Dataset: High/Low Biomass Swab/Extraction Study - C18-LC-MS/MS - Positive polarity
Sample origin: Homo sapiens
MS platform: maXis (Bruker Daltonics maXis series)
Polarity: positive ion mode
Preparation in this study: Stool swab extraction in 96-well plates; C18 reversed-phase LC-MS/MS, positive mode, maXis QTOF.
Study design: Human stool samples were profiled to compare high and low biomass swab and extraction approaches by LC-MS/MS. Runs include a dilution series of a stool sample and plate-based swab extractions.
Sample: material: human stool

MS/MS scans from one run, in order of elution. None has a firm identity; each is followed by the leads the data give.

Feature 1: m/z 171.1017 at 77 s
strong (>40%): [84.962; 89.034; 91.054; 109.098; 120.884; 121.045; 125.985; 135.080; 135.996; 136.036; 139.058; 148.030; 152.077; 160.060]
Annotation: Ion formula probably C9H15O3+. Much of the strong signal is not assigned to this ion.

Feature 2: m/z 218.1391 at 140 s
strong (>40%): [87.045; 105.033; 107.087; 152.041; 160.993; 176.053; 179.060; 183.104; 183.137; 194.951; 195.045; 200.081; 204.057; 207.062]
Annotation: Composition C10H20NO4+; not identified further. Much of the strong signal is not assigned to this ion.

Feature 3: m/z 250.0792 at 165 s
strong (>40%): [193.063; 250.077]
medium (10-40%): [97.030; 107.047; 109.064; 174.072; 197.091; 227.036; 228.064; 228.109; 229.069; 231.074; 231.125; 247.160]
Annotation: Fragments with one fitting formula: 97.030 C5H5O2+.

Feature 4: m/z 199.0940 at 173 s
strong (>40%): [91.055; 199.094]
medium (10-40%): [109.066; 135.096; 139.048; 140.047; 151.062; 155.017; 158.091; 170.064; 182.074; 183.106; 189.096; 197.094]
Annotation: No confident match or formula.

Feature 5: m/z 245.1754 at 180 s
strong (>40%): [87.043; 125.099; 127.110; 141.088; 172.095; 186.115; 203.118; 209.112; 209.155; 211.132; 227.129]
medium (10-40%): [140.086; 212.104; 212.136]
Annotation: Ion formula probably C13H25O4+. Much of the strong signal is not assigned to this ion.

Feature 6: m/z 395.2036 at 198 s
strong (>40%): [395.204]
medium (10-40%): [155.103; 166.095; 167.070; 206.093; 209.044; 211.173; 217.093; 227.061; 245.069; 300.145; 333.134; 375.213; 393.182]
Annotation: Ion formula probably C19H32NaO7+. Another ion of the same compound would help confirm this.

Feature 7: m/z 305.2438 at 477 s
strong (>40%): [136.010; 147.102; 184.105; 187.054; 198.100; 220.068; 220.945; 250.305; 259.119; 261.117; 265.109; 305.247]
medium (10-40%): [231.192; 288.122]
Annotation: Composition C18H34NaO2+; not identified further. Another ion of the same compound would help confirm this. Much of the strong signal is not assigned to this ion.
